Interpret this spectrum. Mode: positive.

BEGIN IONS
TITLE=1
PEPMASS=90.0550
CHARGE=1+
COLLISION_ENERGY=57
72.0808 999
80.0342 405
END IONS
Tentative composition C3H8NO2+. This scan alone may not settle the call. Some main peaks are unassigned, so the spectrum may be mixed. It comes off at 550 s.

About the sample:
Source given for the study: Eggerthella lenta
Instrument: Thermo Q Exactive HF hybrid Orbitrap
Sample metadata: material: Bacterial culture supernatant; time: 56; chromatography: HILIC; ACQUITY UPLC BEH Amide (150 x 2.1mm,1.7um); sample: R_c_TP4i_1; time point: TP4
Data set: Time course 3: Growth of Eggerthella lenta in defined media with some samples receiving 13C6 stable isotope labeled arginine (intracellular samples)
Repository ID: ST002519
